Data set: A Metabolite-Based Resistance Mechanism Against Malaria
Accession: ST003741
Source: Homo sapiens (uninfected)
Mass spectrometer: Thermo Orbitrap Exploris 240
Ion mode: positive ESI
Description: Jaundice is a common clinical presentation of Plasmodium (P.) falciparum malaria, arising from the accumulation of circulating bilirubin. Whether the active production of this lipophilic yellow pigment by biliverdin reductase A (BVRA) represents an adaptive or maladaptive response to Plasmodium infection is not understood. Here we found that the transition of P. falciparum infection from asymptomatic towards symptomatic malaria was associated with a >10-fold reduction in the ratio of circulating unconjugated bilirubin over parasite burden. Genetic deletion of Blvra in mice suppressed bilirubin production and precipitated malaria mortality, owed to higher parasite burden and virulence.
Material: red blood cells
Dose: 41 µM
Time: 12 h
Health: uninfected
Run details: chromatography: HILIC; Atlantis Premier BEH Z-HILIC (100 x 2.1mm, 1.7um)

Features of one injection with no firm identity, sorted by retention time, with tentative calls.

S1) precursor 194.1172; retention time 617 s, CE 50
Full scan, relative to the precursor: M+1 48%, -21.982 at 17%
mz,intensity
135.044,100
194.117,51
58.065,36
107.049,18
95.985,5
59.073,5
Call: Mass differences fit C3H9N to 135.044. By mass alone: 107.049 C7H7O+, 58.065 C3H8N+.

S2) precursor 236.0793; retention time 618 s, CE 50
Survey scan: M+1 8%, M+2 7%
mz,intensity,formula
149.011,100,C5H6KN2O+ (C4H9NO lost)
236.080,38,precursor
162.043,36,C6H9KN3+ (C3H6O2 lost)
177.068,24,
156.806,12,
57.904,11,
Call: Tentatively Hercynine, C[N+](C)(C)C(Cc1cnc[nH]1)C(=O)[O-] (C9H15N3O2, [M+K]+). This ion alone may not settle the call. (p = 0.65)

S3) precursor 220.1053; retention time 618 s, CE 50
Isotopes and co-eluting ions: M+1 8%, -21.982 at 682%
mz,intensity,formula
146.069,100,C6H9N3Na+ (C3H6O2 lost)
133.037,69,C5H6N2NaO+ (C4H9NO lost)
161.092,37,
220.106,20,precursor
138.103,13,C7H12N3+ (C2H3NaO2 lost)
117.042,10,C5H6N2Na+
52.027,7,
192.084,6,
137.140,6,
Call: Tentatively Hercynine, C[N+](C)(C)C(Cc1cnc[nH]1)C(=O)[O-] (C9H15N3O2, [M+Na]+). (p = 0.57).
Candidates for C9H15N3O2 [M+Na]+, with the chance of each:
  Hercynine, C[N+](C)(C)C(Cc1cnc[nH]1)C(=O)[O-] (57%)
  none of these (43%)

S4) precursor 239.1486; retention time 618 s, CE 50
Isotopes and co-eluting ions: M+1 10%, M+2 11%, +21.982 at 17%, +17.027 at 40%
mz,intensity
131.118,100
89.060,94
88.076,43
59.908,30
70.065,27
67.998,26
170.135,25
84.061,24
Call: By mass alone: 131.118 C6H15N2O+, 89.060 C4H9O2+, 88.076 C4H10NO+, 70.065 C4H8N+. Commonly read as 89.060 (polyethylene glycol unit), 70.065 (proline immonium), though other structures fit.

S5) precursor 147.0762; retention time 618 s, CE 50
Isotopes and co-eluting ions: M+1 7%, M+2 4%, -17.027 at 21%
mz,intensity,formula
84.044,100,C4H6NO+ (CH5NO2 lost)
130.050,52,C5H8NO3+ (NH3 lost)
72.081,26,C4H10N+ (CHNO3 lost)
73.084,18,
123.964,16,
40.905,11,
105.129,11,
Call: [M+H]+ of C5H10N2O3, probably Glutamine, NC(=O)CCC(N)C(=O)O. (p = 0.89).
Candidates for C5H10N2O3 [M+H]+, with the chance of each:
  Glutamine, NC(=O)CCC(N)C(=O)O (89%)
  none of these (11%)

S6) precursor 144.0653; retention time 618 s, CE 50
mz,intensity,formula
72.081,100,C4H10N+ (C2O3 lost)
144.065,75,precursor
98.060,31,C5H8NO+ (CH2O2 lost)
126.055,18,C6H8NO2+ (H2O lost)
53.038,14,C4H5+ (C2H5NO3 lost)
84.045,14,C4H6NO+ (C2H4O2 lost)
119.011,12,
Call: Ion C6H10NO3+, likely [M+H]+ of C6H9NO3; structure open. (p = 0.86) The spectrum may be mixed.
Candidates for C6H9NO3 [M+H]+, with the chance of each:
  Trimethadione, CN1C(=O)OC(C)(C)C1=O (23%)
  none of these (77%)

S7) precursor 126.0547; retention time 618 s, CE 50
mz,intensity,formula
108.044,100,C6H6NO+ (H2O lost)
126.055,37,precursor
80.050,23,C5H6N+ (CH2O2 lost)
48.077,12,
42.066,12,
Call: Ion C6H8NO2+, likely [M+H]+ of C6H7NO2; structure open. (p = 0.90) The spectrum may be mixed.

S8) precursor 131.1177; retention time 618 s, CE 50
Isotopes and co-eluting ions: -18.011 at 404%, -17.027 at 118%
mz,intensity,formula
131.118,100,precursor
88.076,24,C4H10NO+ (C2H5N lost)
119.898,9,
48.902,9,
108.105,8,
84.081,8,C5H10N+ (CH5NO lost)
Call: Ion C6H15N2O+, likely [M+H]+ of C6H14N2O; structure open. (p = 0.82).
Candidates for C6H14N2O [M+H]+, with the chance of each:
  1-Piperazineethanol, OCCN1CCNCC1 (15%)
  none of these (85%)

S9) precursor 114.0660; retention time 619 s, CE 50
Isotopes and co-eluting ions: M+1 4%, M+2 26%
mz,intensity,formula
44.049,100,C2H6N+ (C2H2N2O lost)
114.066,94,precursor
72.081,16,
86.071,8,C3H8N3+ (CO lost)
43.018,5,C2H3O+ (C2H5N3 lost)
58.065,5,C3H8N+ (CN2O lost)
86.060,4,
70.065,3,
Call: [M+H]+ of C4H7N3O, probably Creatinine, CN1CC(=O)NC1=N. Likely class: Carboxylic acids and derivatives. (p = 0.87).
Candidates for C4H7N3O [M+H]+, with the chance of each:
  Creatinine, CN1CC(=O)NC1=N (87%)
  none of these (13%)

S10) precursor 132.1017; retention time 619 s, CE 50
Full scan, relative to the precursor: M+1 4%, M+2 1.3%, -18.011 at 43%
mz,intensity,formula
86.096,100,C5H12N+ (CH2O2 lost)
44.049,18,C2H6N+ (C4H8O2 lost)
69.070,10,C5H9+ (CH5NO2 lost)
90.055,8,C3H8NO2+ (C3H6 lost)
86.060,5,C4H8NO+ (C2H6O lost)
132.103,4,precursor
49.998,4,
109.848,3,
49.036,3,
Call: Likely Leucine, CC(C)CC(N)C(=O)O or a close isomer (C6H13NO2, [M+H]+). Likely class: Carboxylic acids and derivatives. (p = 0.81).
Candidates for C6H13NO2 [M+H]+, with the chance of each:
  Leucine, CC(C)CC(N)C(=O)O (81%)
  none of these (19%)

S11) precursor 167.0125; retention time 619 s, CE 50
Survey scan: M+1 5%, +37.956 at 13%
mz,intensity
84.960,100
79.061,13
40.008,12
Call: Reads as inorganic or metal-containing ion. This scan alone may not settle the call. (p = 0.78)

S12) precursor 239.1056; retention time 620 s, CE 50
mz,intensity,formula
239.106,100,precursor
89.060,46,C4H9O2+
131.118,21,C6H15N2O+ (*N1CCN(CCO)CC1)
88.076,17,C4H10NO+
70.065,15,C4H8N+
Call: [M+H]+ of C8H18N2O4S, probably 4-(2-Hydroxyethyl)-1-piperazineethanesulfonic acid, O=S(=O)(O)CCN1CCN(CCO)CC1. (p = 0.86) The spectrum may be mixed.
Candidates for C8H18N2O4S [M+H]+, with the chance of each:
  4-(2-Hydroxyethyl)-1-piperazineethanesulfonic acid, O=S(=O)(O)CCN1CCN(CCO)CC1 (86%)
  none of these (14%)

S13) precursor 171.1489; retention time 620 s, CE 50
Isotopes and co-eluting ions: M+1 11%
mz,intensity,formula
72.044,100,C3H6NO+ (C6H13N lost)
46.065,71,C2H8N+
55.054,34,C4H7+
89.071,28,C3H9N2O+ (C6H10 lost)
171.150,24,precursor
136.012,20,
67.002,20,
Call: [M+H]+ of C9H18N2O, probably 3-Cyclohexyl-1,1-dimethylurea, CN(C)C(=O)NC1CCCCC1. (p = 0.90).
Candidates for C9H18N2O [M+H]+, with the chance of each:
  3-Cyclohexyl-1,1-dimethylurea, CN(C)C(=O)NC1CCCCC1 (90%)
  none of these (10%)

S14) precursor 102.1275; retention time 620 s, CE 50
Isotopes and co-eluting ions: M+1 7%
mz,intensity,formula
102.128,100,precursor
74.096,12,C4H12N+ (C2H4 lost)
58.065,7,C3H8N+ (C3H8 lost)
46.065,6,C2H8N+ (C4H8 lost)
Call: [M+H]+ of C6H15N, probably Triethylamine, CCN(CC)CC. (p = 0.71).
Candidates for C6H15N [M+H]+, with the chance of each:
  Triethylamine, CCN(CC)CC (71%)
  none of these (29%)

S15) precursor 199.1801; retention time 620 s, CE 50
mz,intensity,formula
96.064,100,
95.060,98,C5H7N2+
74.097,69,C4H12N+
155.137,47,
Call: Ion C11H23N2O+, likely [M+H]+ of C11H22N2O; structure open. (p = 0.87) The spectrum may be mixed.

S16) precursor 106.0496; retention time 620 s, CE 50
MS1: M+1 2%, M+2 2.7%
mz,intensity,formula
60.044,100,C2H6NO+ (CH2O2 lost)
88.039,11,C3H6NO2+ (H2O lost)
106.050,8,precursor
42.034,7,C2H4N+ (CH2O2 + H2O lost)
59.911,4,
Call: [M+H]+ of C3H7NO3, probably SERINE, NC(CO)C(=O)O. Likely class: Carboxylic acids and derivatives. (p = 0.85).
Candidates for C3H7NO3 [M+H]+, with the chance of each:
  SERINE, NC(CO)C(=O)O (85%)
  none of these (15%)

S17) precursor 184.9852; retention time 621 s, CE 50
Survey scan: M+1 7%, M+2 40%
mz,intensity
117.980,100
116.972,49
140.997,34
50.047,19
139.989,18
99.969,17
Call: Reads as inorganic or metal-containing ion. (p = 0.80)

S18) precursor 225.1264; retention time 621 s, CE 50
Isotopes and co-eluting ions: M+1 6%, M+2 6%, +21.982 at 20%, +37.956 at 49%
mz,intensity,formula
58.065,100,C3H8N+
168.069,55,C5H14NO3S+ (C3H7N lost)
225.127,51,precursor
69.973,28,
168.875,26,
Call: Ion C8H21N2O3S+, likely [M+H]+ of C8H20N2O3S; structure open. (p = 0.72)

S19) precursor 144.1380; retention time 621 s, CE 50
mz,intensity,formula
72.081,100,C4H10N+ (C4H8O lost)
98.060,36,
101.115,17,
100.112,17,C6H14N+ (C2H4O lost)
96.045,16,
68.039,13,
Call: Ion C8H18NO+, likely [M+H]+ of C8H17NO; structure open. This scan alone may not settle the call. (p = 0.79) The spectrum may be mixed.

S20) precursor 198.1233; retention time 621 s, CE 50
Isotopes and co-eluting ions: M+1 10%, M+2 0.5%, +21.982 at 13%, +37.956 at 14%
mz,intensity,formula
95.060,100,C5H7N2+
60.081,26,C3H10N+ protonated trimethylamine
154.134,26,C8H16N3+ (CO2 lost)
68.050,8,C4H6N+
198.124,6,precursor
111.055,2,
113.085,2,
129.948,1,
147.063,1,
Call: [M+H]+ of C9H15N3O2, probably Hercynine, C[N+](C)(C)C(Cc1cnc[nH]1)C(=O)[O-]. Likely class: Carboxylic acids and derivatives. (p = 0.71).
Candidates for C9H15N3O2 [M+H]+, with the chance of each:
  Hercynine, C[N+](C)(C)C(Cc1cnc[nH]1)C(=O)[O-] (71%)
  none of these (29%)

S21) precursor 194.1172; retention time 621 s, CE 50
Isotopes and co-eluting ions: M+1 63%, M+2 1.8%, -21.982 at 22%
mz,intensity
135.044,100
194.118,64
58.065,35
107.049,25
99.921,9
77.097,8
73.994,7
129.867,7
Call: Mass differences fit C3H9N to 135.044. By mass alone: 107.049 C7H7O+, 58.065 C3H8N+.

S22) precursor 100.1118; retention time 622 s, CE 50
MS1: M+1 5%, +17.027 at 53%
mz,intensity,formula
100.112,100,precursor
55.054,26,C4H7+ (C2H7N lost)
50.997,6,
Call: Ion formula C6H14N+; adduct and structure open. This scan alone may not settle the call. (p = 0.98)

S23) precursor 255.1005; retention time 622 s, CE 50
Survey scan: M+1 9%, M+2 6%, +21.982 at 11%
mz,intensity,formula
147.113,100,C6H15N2O2+
157.133,53,C8H17N2O+ (H2O4S lost)
207.080,43,C7H15N2O3S+ (CH4O2 lost)
99.092,27,C5H11N2+
255.102,24,precursor
Call: Best ion formula, uncertain: C8H19N2O5S+. (p = 0.61)

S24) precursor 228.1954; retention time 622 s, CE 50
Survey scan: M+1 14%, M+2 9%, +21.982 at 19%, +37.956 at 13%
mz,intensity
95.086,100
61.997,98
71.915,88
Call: Ion formula C13H26NO2+; adduct and structure open.

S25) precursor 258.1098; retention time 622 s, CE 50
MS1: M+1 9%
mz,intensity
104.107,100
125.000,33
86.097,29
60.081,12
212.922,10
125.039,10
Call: By mass alone: 104.107 C5H14NO+, 86.097 C5H12N+, 60.081 C3H10N+. Commonly read as 104.107 (choline), 86.097 (leucine or isoleucine immonium), though other structures fit.
